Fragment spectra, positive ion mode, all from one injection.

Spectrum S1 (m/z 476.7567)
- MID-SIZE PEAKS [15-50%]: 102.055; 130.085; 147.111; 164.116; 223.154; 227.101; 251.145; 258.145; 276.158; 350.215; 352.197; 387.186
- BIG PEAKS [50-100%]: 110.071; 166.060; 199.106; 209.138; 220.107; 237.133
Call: Fragments with one fitting formula: 147.111 C6H15N2O2+, 102.055 C4H8NO2+. No confident formula. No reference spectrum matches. Observed at 2.3 min.

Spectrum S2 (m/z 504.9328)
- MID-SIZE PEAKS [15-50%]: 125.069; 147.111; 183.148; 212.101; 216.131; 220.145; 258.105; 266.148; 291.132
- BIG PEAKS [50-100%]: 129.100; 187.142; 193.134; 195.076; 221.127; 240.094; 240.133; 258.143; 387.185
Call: Fragments with one fitting formula: 147.111 C6H15N2O2+. No confident formula. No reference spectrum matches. Observed at 2.4 min.

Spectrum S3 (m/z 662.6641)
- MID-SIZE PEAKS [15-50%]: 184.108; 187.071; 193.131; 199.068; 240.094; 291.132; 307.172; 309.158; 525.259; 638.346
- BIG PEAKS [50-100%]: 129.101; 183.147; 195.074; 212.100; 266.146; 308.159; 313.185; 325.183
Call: No confident formula. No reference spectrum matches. Observed at 2.4 min.

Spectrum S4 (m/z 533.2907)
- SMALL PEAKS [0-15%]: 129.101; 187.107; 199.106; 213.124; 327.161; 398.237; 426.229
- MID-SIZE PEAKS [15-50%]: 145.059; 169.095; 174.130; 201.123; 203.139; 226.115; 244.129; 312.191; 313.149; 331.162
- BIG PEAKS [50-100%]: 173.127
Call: C22H41N6O9+; most likely C22H40N6O9 as [M+H]+. No structure assigned. Observed at 2.4 min.
Fragment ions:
  m/z 331.162 C13H23N4O6+
  m/z 312.191 C15H26N3O4+
  m/z 244.129 C10H18N3O4+
  m/z 203.139 C9H19N2O3+
  m/z 201.123 C9H17N2O3+
  m/z 199.106 C9H15N2O3+
  m/z 187.107 C8H15N2O3+
  m/z 173.127 C8H17N2O2+
  m/z 169.095 C8H13N2O2+
  m/z 129.101 C6H13N2O+

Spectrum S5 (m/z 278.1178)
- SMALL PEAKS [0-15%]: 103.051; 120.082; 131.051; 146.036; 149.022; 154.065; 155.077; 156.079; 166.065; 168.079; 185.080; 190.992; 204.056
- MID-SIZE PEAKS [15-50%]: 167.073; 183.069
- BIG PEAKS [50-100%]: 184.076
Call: Tentative formulas, best first: C15H17FNO3+ 0.10. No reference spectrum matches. Observed at 2.5 min.

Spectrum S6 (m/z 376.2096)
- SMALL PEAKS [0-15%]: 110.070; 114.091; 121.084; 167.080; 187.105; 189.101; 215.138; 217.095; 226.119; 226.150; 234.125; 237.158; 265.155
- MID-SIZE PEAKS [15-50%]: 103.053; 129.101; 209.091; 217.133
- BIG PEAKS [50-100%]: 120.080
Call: Fragments with one fitting formula: 120.080 C8H10N+, 114.091 C6H12NO+, 103.053 C8H7+. Possible markers: 120.080 (phenylalanine immonium). No confident formula. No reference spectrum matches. Observed at 2.6 min.

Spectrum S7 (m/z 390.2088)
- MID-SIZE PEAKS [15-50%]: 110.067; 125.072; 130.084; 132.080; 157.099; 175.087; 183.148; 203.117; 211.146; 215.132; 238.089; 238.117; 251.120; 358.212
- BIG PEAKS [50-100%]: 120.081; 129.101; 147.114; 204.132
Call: Fragments with one fitting formula: 132.080 C9H10N+, 125.072 C6H9N2O+, 120.081 C8H10N+. Possible markers: 120.081 (phenylalanine immonium). No confident formula. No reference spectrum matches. Observed at 2.6 min.

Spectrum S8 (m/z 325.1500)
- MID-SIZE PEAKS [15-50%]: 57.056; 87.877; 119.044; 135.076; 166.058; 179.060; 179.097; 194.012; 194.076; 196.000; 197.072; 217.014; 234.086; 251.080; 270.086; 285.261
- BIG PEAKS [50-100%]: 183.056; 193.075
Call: Precursor loses C3H9NO2 to 234.086. No confident formula. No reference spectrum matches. Observed at 3.0 min.

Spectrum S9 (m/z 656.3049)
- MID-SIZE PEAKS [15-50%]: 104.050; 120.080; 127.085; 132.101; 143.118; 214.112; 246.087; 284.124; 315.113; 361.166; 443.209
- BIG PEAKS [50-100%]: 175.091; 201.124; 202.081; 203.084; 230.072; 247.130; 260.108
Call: Fragments with one fitting formula: 143.118 C7H15N2O+, 120.080 C8H10N+, 104.050 C7H6N+. Possible markers: 120.080 (phenylalanine immonium). No confident formula. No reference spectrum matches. Observed at 3.1 min.

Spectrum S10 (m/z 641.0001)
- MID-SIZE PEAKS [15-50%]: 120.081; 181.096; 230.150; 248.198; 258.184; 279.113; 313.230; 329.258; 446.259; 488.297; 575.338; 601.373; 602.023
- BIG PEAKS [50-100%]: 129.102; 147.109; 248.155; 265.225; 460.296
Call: Fragments with one fitting formula: 120.081 C8H10N+. Possible markers: 120.081 (phenylalanine immonium). No confident formula. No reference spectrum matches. Observed at 4.1 min.

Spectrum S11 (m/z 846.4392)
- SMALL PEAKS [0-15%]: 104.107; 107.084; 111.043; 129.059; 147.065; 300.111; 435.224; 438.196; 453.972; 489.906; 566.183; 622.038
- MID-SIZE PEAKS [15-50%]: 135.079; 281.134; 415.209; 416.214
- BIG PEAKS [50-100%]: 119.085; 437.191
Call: Fragments with one fitting formula: 119.085 C9H11+, 104.107 C5H14NO+. No confident formula. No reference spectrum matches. Observed at 5.0 min.

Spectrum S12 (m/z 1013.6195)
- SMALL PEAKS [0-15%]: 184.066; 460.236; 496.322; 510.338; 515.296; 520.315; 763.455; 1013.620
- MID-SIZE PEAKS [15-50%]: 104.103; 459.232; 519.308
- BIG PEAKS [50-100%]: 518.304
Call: No confident formula. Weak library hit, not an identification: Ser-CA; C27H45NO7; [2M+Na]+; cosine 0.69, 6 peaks. Observed at 5.9 min.

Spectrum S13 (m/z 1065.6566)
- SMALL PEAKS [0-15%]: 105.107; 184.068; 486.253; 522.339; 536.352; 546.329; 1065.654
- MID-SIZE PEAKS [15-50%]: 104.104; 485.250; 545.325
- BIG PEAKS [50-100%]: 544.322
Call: No confident formula. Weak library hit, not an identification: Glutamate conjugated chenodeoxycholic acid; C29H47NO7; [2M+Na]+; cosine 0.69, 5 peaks. Observed at 6.2 min.

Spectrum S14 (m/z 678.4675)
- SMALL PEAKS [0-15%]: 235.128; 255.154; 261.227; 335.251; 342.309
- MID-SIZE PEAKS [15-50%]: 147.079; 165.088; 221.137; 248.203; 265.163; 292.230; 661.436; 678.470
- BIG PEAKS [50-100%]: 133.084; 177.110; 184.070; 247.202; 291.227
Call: Precursor loses NH3 to 661.436. No confident formula. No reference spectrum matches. Observed at 6.7 min.

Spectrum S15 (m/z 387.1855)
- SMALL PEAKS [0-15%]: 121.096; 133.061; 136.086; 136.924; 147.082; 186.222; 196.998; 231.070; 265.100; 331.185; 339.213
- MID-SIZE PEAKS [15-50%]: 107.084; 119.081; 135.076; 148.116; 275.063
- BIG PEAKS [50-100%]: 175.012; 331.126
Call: Fragments with one fitting formula: 121.096 C4H13N2O2+. No confident formula. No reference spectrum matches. Observed at 7.2 min.

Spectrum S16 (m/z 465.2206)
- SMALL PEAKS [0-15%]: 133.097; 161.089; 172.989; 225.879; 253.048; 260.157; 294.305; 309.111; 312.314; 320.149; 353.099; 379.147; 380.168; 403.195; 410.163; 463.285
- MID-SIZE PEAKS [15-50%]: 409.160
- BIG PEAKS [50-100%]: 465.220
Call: Tentative composition C26H34NaO6+. This scan alone may not settle the call. Observed at 7.3 min.
Fragment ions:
  m/z 465.220 C26H34NaO6+ precursor
  m/z 409.160 C22H26NaO6+ loss of C4H8
  m/z 379.147 C21H24NaO5+ loss of C5H10O
  m/z 353.099 C18H18NaO6+ loss of C8H16
  m/z 309.111 C19H17O4+ loss of C7H17NaO2
  m/z 253.048 C15H9O4+

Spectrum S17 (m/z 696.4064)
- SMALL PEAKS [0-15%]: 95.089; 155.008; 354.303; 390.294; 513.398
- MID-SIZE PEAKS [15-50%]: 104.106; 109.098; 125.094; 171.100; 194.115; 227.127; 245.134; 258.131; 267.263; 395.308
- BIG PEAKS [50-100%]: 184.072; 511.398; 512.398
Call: Fragments with one fitting formula: 104.106 C5H14NO+. Possible markers: 104.106 (choline). No confident formula. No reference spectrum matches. Observed at 7.5 min.

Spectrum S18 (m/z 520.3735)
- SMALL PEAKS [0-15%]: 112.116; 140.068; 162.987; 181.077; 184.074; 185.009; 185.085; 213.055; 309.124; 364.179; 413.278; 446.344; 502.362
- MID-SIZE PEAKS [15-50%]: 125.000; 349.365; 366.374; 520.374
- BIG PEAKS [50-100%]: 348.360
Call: Tentative composition C27H55NO6P+. Observed at 8.1 min.
Fragment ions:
  m/z 520.374 C27H55NO6P+ precursor
  m/z 502.362 C27H53NO5P+ loss of H2O
  m/z 366.374 C24H48NO+ loss of C3H7O5P
  m/z 348.360 C24H46N+ loss of C3H9O6P
  m/z 125.000 C2H6O4P+

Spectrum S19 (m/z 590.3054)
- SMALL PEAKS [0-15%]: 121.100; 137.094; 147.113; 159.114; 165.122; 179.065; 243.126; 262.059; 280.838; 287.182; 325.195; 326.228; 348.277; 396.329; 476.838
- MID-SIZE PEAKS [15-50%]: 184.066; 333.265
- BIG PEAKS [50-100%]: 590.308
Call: Fragments with one fitting formula: 165.122 C6H17N2O3+. No confident formula. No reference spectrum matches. Observed at 8.2 min.

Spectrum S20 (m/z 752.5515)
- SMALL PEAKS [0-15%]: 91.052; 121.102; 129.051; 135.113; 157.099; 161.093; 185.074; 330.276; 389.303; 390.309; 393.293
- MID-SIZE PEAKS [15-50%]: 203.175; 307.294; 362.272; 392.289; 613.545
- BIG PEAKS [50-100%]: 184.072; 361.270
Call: The ion is C43H79NO7P+. Likely class: Glycerophospholipids. This scan alone may not settle the call. Observed at 8.5 min.
Fragment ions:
  m/z 392.289 C20H43NO4P+
  m/z 390.309 C21H45NO3P+
  m/z 389.303 C25H41O3+
  m/z 361.270 C23H37O3+
  m/z 330.276 C22H36NO+
  m/z 157.099 C12H13+

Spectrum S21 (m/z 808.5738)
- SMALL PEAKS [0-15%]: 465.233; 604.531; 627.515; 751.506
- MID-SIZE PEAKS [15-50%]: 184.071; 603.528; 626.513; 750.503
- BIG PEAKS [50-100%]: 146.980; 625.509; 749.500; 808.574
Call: Tentative composition C44H84NNaO8P+. This scan alone may not settle the call. Observed at 8.6 min.
Fragment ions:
  m/z 808.574 C44H84NNaO8P+ precursor
  m/z 750.503 C40H74NNaO8P+ loss of C4H10
  m/z 749.500 C41H75NaO8P+ loss of C3H9N
  m/z 465.233 C23H39NaO6P+

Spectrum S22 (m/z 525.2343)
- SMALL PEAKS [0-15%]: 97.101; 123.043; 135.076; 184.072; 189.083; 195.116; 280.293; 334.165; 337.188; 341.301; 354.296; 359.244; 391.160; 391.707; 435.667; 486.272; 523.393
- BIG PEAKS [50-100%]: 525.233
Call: Fragments with one fitting formula: 97.101 C7H13+. No confident formula. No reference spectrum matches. Observed at 8.7 min.

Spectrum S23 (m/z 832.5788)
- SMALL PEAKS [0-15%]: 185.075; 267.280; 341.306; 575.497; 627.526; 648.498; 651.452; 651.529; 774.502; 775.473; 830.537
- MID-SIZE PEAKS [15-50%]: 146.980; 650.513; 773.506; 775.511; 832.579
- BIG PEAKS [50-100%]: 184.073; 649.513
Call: Tentative composition C46H84NNaO8P+. Likely class: Glycerophospholipids. Observed at 9.1 min.
Fragment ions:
  m/z 832.579 C46H84NNaO8P+ precursor
  m/z 774.502 C42H74NNaO8P+ loss of C4H10
  m/z 773.506 C43H75NaO8P+ loss of C3H9N
  m/z 146.980 C2H5NaO4P+

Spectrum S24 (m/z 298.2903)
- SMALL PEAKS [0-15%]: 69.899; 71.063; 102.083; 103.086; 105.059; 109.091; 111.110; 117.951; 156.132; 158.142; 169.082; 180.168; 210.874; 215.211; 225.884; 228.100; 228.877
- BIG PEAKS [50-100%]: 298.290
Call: No confident formula. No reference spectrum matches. Observed at 9.6 min.

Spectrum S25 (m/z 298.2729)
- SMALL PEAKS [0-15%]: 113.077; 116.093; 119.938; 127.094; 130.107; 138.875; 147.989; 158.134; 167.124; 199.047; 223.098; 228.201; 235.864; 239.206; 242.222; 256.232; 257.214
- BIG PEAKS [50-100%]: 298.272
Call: Tentative composition C18H36NO2+. Observed at 9.7 min.

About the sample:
Organism: Homo sapiens
Instrument: maXis
This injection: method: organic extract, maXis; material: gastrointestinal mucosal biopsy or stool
Project: Human dataset
Accession: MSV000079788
